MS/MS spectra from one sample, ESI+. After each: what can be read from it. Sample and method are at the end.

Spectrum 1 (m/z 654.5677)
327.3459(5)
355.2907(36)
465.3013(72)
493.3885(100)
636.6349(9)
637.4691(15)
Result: Tentative composition C39H76NO6+. Some main peaks are unassigned, so the spectrum may be mixed. Retention time: 1007 s.

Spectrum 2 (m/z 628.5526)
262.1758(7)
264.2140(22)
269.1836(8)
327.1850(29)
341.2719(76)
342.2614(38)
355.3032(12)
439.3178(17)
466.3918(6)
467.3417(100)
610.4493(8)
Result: Tentative composition C37H74NO6+. Retention time: 976 s.

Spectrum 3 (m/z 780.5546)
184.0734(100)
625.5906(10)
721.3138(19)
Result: Likely formula C44H78NO8P ([M+H]+, ion C44H79NO8P+). Confidence 0.82. Retention time: 746 s.
Peaks: 184.0734: C5H15NO4P+; 625.5906: C43H77O2+

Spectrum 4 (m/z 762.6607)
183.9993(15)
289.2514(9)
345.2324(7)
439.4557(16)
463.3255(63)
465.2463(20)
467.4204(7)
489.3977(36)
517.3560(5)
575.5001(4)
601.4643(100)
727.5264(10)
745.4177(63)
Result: Tentative composition C47H88NO6+. Some main peaks are unassigned, so the spectrum may be mixed. Retention time: 1203 s.

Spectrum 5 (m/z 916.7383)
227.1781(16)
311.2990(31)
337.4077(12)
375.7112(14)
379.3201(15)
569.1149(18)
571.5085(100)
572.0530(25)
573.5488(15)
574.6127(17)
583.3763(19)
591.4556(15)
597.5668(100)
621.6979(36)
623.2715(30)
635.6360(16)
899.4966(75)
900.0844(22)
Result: Tentative composition C59H98NO6+. Retention time: 1191 s.

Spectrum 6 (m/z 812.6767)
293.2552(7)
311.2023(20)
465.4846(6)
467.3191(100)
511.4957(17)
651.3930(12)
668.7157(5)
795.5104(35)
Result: Tentative composition C51H90NO6+. A better scan would help confirm this. Some main peaks are unassigned, so the spectrum may be mixed. Retention time: 1180 s.

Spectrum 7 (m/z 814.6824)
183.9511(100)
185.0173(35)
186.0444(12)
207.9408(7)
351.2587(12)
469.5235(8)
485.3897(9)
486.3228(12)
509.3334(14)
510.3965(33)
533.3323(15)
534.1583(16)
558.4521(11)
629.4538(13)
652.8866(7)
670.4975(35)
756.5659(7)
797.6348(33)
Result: Tentative composition C51H90NO6+. The selected precursor is its M+2 isotope peak. Retention time: 1095 s.

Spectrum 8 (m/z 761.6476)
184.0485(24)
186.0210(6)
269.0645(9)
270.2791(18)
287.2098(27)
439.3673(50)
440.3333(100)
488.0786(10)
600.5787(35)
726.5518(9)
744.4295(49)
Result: A weak lead: SM 38:0;O2, C43H89N2O6P, [M+H]+. A better scan would help confirm this. Confidence 0.62. Retention time: 1183 s.
Peaks: 270.2791: C17H36NO+; 287.2098: C18H27N2O+; 439.3673: C22H52N2O4P+

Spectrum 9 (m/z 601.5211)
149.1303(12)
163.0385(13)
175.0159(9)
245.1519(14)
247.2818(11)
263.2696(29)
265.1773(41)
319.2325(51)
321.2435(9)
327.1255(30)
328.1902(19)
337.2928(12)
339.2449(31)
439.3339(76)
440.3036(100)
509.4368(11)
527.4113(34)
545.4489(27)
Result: Tentative composition C39H69O4+. Some main peaks are unassigned, so the spectrum may be mixed. Retention time: 891 s.

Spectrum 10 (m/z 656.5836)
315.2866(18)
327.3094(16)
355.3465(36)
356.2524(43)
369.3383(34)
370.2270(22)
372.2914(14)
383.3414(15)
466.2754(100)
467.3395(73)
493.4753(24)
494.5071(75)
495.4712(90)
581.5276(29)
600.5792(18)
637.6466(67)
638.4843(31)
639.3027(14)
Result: Tentative composition C39H78NO6+. A better scan would help confirm this. Some main peaks are unassigned, so the spectrum may be mixed. Retention time: 1017 s.

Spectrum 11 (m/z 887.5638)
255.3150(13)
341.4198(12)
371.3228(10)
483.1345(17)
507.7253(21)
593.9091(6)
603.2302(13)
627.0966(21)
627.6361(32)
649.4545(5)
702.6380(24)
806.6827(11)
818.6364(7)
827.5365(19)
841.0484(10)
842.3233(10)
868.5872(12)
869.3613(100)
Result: Tentative composition C47H84O13P+. A better scan would help confirm this. Some main peaks are unassigned, so the spectrum may be mixed. Retention time: 592 s.

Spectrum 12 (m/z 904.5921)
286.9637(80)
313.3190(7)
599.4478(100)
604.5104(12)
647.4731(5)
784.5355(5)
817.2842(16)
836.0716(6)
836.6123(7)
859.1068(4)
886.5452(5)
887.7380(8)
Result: Tentative composition C47H87NO13P+. A better scan would help confirm this. Confidence 0.73. Retention time: 642 s.
Peaks: 647.4731: C35H67O10+

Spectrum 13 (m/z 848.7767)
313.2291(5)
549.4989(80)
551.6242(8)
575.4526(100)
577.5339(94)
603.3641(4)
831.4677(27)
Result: Tentative composition C53H102NO6+. A better scan would help confirm this. Some main peaks are unassigned, so the spectrum may be mixed. Retention time: 13 s.

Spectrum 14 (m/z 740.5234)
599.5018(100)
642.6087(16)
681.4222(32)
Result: Tentative composition C41H75NO8P+. Confidence 0.75. Retention time: 708 s.
Peaks: 599.5018: C39H67O4+

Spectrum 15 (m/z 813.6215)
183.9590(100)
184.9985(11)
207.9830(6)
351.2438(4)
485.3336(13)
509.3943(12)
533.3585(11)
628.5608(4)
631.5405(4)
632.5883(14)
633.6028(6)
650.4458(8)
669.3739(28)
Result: Tentative composition C46H87NO8P+. The selected precursor is its M+1 isotope peak. Retention time: 1045 s.

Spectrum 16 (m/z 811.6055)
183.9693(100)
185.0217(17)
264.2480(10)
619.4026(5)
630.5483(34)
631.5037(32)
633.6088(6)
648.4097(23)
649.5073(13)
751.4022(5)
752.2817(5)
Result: Tentative composition C46H85NO8P+. The selected precursor is its M+1 isotope peak. Retention time: 1037 s.

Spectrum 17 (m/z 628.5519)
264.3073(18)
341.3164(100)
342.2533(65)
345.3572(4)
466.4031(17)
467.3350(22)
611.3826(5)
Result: Tentative composition C37H74NO6+. Some main peaks are unassigned, so the spectrum may be mixed. Retention time: 910 s.

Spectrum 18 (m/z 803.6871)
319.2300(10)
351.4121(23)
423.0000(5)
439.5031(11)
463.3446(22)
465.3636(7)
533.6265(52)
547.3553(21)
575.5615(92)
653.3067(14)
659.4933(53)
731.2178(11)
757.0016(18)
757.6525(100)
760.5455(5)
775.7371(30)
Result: Tentative composition C49H91N2O6+. Another ion of the same compound would help confirm this. Retention time: 1175 s.

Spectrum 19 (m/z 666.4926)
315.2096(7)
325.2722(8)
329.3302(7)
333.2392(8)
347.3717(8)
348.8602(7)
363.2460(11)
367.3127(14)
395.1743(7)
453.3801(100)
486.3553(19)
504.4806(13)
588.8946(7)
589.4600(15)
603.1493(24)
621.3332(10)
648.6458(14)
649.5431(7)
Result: Tentative composition C38H68NO8+. Confidence 0.57. Retention time: 436 s.
Peaks: 315.2096: C24H27+; 325.2722: C20H37O3+; 333.2392: C21H33O3+; 504.4806: C33H62NO2+

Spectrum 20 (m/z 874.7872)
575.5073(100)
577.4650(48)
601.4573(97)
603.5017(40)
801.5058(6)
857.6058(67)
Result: Tentative composition C55H104NO6+. Confidence 0.78. Retention time: 59 s.
Peaks: 575.5073: C37H67O4+; 603.5017: C38H67O5+

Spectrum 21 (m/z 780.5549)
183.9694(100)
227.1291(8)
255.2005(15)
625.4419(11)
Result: Tentative composition C44H79NO8P+. A better scan would help confirm this. Some main peaks are unassigned, so the spectrum may be mixed. Retention time: 676 s.

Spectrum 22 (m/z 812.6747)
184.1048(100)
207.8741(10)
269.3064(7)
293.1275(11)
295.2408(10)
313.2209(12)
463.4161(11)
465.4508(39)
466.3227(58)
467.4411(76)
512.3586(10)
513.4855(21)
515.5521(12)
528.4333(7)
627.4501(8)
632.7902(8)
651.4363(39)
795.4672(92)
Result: Tentative composition C51H90NO6+. A better scan would help confirm this. Some main peaks are unassigned, so the spectrum may be mixed. Retention time: 1113 s.

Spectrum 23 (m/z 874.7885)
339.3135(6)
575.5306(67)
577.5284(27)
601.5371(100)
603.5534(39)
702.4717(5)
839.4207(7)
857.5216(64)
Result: Tentative composition C55H104NO6+. Confidence 0.74. Retention time: 98 s.
Peaks: 601.5371: C36H73O6+; 603.5534: C36H75O6+

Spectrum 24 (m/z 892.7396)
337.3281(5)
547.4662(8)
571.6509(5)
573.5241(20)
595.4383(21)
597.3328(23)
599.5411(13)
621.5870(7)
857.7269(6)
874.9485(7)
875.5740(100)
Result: Tentative composition C57H98NO6+. Some main peaks are unassigned, so the spectrum may be mixed. Retention time: 1202 s.

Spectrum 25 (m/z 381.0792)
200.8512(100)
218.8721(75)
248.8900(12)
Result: Reads as inorganic or metal-containing ion. Confidence 0.65. Retention time: 20 s.

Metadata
Species: Mus musculus
MS platform: LTQ-FT Thermo Scientific
Study design: Lipid droplets were isolated from hepatocytes of mice that were fed normal chow, fasted, or fed a high-fat diet. Lipidomic profiles of triacylglycerols and phospholipids were compared to see how nutritional stress changes the lipid droplet lipidome.
Method: phospholipid positive mode LC-MS, FT-ICR
Material: hepatocyte lipid droplets
Treatment: fed normal chow diet
Genotype: wild type
Title: MetaboLights MTBLS26 - GNPS Lipidomic analysis of lipid droplets from murine hepatocytes reveals distinct signatures for nutritional stress.
Tags: murine
Accession: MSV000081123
